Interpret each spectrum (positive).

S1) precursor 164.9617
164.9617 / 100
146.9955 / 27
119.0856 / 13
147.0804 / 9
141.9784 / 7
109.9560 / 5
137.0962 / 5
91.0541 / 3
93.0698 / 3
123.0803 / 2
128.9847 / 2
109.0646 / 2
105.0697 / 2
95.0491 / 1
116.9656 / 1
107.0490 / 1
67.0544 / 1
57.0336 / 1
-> Unassigned. RT = 9.2 min

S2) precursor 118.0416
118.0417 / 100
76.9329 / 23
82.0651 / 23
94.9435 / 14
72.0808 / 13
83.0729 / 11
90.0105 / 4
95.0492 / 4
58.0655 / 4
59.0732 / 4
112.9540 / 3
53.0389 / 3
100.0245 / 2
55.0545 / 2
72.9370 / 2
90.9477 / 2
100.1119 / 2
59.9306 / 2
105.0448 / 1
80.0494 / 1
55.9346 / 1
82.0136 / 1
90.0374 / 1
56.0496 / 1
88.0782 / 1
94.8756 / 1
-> Precursor loses C2H4 to 90.0105, HCl to 82.0651. Fragments with one fitting formula: 82.0651 C5H8N+, 58.0655 C3H8N+, 55.0545 C4H7+, 53.0389 C4H5+. RT = 9.2 min

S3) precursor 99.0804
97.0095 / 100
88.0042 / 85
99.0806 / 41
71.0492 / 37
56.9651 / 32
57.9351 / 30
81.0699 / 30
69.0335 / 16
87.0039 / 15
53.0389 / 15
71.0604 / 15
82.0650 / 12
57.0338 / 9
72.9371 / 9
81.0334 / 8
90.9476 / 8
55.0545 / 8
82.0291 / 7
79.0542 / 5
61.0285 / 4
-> Ion C6H11O+, likely [M+H]+ of C6H10O; structure open. RT = 9.1 min

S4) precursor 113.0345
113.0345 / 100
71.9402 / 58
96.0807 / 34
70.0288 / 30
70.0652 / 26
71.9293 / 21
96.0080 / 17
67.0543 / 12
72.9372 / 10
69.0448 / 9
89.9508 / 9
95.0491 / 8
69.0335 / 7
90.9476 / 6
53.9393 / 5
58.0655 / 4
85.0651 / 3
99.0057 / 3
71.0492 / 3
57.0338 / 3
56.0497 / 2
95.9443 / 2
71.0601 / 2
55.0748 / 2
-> Ion C4H5N2O2+, likely [M+H]+ of C4H4N2O2; structure open. RT = 9.1 min

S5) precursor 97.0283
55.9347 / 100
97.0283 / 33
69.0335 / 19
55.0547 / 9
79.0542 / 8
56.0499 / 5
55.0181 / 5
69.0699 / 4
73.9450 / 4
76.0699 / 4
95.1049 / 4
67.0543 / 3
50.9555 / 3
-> Best ion formula, uncertain: C5H5O2+. RT = 9.1 min

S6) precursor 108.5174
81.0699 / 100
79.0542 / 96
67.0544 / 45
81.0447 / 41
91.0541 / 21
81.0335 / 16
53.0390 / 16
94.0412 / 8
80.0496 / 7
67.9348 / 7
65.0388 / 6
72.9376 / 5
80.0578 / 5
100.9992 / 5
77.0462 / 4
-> No confident match or formula. RT = 9.0 min

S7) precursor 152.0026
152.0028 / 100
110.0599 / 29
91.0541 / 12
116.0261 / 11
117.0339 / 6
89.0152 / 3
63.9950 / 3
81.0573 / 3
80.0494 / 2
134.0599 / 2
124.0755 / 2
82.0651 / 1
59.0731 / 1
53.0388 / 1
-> Best ion formula, uncertain: C5H8Cl2N+. RT = 9.2 min

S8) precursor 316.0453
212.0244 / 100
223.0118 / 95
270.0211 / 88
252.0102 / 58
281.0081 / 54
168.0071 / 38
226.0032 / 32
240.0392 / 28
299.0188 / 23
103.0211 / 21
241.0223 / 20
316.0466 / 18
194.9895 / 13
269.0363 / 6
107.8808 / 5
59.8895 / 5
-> Precursor loses NH3 to 299.0188, H2O + NH3 to 281.0081. RT = 9.2 min

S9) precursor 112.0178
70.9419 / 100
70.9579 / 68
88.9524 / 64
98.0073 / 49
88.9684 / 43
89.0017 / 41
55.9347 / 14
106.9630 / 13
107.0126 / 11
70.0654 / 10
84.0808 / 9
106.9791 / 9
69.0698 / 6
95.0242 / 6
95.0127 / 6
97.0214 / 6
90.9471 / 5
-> Reads as inorganic or metal-containing ion. (p = 0.80). RT = 9.1 min

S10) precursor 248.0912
130.0499 / 100 [C5H8NO3+]
84.0444 / 24 [C4H6NO+]
102.0550 / 24 [C4H8NO2+]
91.0542 / 15 [C7H7+]
137.0794 / 6
225.0431 / 4
136.0757 / 4
194.1331 / 2
-> Tentatively N-Phenylacetylglutamic acid, O=C(O)CCC(NC(=O)Cc1ccccc1)C(=O)O or a related isomer (C13H15NO5, [M+H-H2O]+). Likely class: Carboxylic acids and derivatives. (p = 0.62). RT = 9.3 min.
Ranked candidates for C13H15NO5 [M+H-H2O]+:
44% N-Phenylacetylglutamic acid, O=C(O)CCC(NC(=O)Cc1ccccc1)C(=O)O
56% something else

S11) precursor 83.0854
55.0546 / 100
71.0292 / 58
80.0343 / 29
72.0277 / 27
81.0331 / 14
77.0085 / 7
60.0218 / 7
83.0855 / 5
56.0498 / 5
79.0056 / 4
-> Best ion formula, uncertain: C6H11+. This spectrum alone may not be enough to confirm it. RT = 9.3 min

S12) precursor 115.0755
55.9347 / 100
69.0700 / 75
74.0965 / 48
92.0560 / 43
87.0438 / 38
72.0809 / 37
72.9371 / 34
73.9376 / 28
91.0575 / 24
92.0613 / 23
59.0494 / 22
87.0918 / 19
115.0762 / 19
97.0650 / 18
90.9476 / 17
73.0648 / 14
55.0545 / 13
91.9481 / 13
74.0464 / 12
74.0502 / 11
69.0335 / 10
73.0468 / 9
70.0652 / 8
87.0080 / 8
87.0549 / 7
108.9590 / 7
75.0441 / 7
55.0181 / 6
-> Ion C6H11O2+, likely [M+H]+ of C6H10O2; structure open. Some main peaks are unassigned, so the spectrum may be mixed. RT = 9.3 min

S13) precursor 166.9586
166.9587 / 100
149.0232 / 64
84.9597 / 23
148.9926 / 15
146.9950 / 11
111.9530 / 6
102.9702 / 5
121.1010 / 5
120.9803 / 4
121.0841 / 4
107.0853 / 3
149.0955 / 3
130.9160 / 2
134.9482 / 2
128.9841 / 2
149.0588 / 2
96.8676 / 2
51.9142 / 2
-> Unknown. RT = 9.2 min

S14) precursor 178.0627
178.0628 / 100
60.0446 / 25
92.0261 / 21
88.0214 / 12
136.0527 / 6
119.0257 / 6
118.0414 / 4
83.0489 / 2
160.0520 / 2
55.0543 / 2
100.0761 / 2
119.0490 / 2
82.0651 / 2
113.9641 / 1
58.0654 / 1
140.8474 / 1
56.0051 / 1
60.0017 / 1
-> Precursor loses C2H2O to 136.0527, C2H4O2 to 118.0414. Fragments with one fitting formula: 100.0761 C5H10NO+, 83.0489 C5H7O+, 82.0651 C5H8N+, 60.0446 C2H6NO+, 58.0654 C3H8N+, 55.0543 C4H7+. RT = 9.2 min

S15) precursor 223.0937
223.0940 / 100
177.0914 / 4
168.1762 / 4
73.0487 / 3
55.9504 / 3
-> Best ion formula, uncertain: C10H16NaO4+. This scan alone may not settle the call. RT = 9.2 min

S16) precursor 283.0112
237.0060 / 100 [C10H6ClN2O3+]
209.0112 / 34 [C9H6ClN2O2+]
202.0375 / 21 [C10H6N2O3+•]
182.0006 / 14 [C8H5ClNO2+]
191.0005 / 12 [C9H4ClN2O+]
181.0164 / 11 [C8H6ClN2O+]
218.9954 / 9
209.9948 / 4 [C9H5ClNO3+]
283.0133 / 4 [precursor]
173.0346 / 3
88.9916 / 3
80.9440 / 3
-> Best ion formula, uncertain: C11H8ClN2O5+. (p = 0.67). RT = 9.3 min

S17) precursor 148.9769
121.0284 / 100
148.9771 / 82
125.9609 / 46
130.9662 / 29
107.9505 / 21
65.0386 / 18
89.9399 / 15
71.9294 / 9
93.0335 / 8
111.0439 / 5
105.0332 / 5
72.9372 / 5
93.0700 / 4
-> Probably not a sample metabolite as such: iron adduct ion, FeC2H7NO3+. (p = 0.97). RT = 9.3 min

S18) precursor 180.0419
180.0424 / 100 [precursor]
119.0258 / 73 [C6H8K+]
137.0364 / 32 [C6H10KO+]
136.0528 / 17 [C6H11KN+]
62.0239 / 15 [CH4NO2+]
118.0419 / 13
162.0321 / 12 [C7H9KNO+]
152.0708 / 9
120.0810 / 7
105.0337 / 6 [C7H5O+]
113.9641 / 5
108.0445 / 4 [C6H6NO+]
55.9347 / 3
162.0907 / 3
127.1422 / 3
72.9374 / 2
-> Best ion formula, uncertain: C7H11KNO2+. This ion alone may not settle the call. (p = 0.85). RT = 9.1 min

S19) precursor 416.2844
89.0596 / 100 [C4H9O2+]
133.0860 / 93 [C6H13O3+]
371.2273 / 78 [C16H35O9+]
177.1124 / 45 [C8H17O4+]
416.2836 / 16 [precursor]
283.1759 / 7 [C12H27O7+]
221.1367 / 6
312.2925 / 6
304.2993 / 6
107.0708 / 6 [C4H11O3+]
120.9924 / 6
372.6972 / 5
158.8423 / 5
-> Ion C18H42NO9+, likely [M+NH4]+ of C18H38O9; structure open. Likely class: Organooxygen compounds. (p = 0.83). RT = 9.1 min.
Ranked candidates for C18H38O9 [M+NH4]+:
41% 3,6,9,12,15,18,21,24-octaoxahexacosan-1-ol, CCOCCOCCOCCOCCOCCOCCOCCOCCO
59% something else

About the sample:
Organism: Homo sapiens
Material: serum (reference material SRM 971)
Method: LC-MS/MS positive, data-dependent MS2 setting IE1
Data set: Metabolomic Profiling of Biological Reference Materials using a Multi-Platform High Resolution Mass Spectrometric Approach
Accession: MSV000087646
